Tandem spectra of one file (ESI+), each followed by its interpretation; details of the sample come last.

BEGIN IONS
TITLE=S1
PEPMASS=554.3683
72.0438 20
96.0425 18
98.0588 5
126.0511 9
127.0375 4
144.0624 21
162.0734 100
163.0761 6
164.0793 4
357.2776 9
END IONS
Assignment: C30H52NO8+; most likely C30H51NO8 as [M+H]+. No structure assigned. Class: Steroids and steroid derivatives. Elutes at 273 s.
Assigned peaks: m/z 72.0438 C3H6NO+; m/z 96.0425 C5H6NO+; m/z 98.0588 C5H8NO+; m/z 127.0375 C6H7O3+; m/z 144.0624 C6H10NO3+; m/z 162.0734 C6H12NO4+; m/z 357.2776 C24H37O2+

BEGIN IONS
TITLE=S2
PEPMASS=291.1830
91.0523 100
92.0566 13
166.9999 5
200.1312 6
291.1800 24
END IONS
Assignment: Ion formula probably C20H23N2+. Elutes at 286 s.
Possible structures for C20H23N2 [M]+ (probability): 22% 1,3-dibenzyl-2,4,5-trimethyl-1H-imidazol-3-ium, Cc1c(C)[n+](Cc2ccccc2)c(C)n1Cc1ccccc1; 78% other
Assigned peaks: m/z 91.0523 C7H7+; m/z 291.1800 precursor

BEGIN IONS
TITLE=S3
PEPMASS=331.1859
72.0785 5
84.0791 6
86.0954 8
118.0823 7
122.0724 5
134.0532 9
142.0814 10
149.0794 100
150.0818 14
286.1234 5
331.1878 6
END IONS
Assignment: Small ions: 86.0954 C5H12N+, 84.0791 C5H10N+, 72.0785 C4H10N+. No formula scored well. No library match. Elutes at 149 s.

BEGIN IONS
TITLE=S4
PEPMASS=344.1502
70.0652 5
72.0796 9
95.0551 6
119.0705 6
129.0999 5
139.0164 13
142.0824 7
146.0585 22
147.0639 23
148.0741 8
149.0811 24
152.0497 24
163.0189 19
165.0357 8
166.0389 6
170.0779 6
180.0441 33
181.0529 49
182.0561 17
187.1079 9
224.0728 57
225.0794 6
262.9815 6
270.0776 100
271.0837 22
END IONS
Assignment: Ion formula probably C16H26NO5S+. Elutes at 183 s.
Assigned peaks: m/z 70.0652 C4H8N+; m/z 72.0796 C4H10N+; m/z 146.0585 C9H8NO+; m/z 147.0639 C6H11O4+; m/z 148.0741 C9H10NO+; m/z 152.0497 C8H10NS+; m/z 163.0189 C9H7OS+; m/z 165.0357 C9H9OS+; m/z 170.0779 C8H12NO3+; m/z 180.0441 C9H10NOS+; m/z 187.1079 C13H15O+; m/z 224.0728 C11H14NO2S+; m/z 270.0776 C12H16NO4S+

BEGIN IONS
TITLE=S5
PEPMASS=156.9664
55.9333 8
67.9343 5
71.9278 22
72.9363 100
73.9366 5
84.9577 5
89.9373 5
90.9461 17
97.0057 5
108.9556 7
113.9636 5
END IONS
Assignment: Reads as inorganic or metal-containing ion. Elutes at 810 s.

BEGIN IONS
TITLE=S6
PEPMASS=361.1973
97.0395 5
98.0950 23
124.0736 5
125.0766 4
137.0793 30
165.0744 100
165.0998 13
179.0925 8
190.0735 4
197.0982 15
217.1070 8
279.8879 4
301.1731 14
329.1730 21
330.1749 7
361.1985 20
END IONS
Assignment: Mass differences fit C2H4O2 to 301.1731. Small ions: 98.0950 C6H12N+. No formula scored well. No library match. Elutes at 190 s.

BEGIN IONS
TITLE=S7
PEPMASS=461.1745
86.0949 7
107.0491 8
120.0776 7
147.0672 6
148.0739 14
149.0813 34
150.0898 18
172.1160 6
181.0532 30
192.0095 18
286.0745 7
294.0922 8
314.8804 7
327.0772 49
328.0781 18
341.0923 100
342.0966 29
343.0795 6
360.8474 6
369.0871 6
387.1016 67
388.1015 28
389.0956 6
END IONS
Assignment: Small ions: 172.1160 C6H14N5O+, 86.0949 C5H12N+. No formula scored well. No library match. Elutes at 214 s.

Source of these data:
Sample origin: Homo sapiens
Acquired on: maXis
Sample: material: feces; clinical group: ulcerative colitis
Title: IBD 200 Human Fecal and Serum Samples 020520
Keywords: human, fecal, IBD
MassIVE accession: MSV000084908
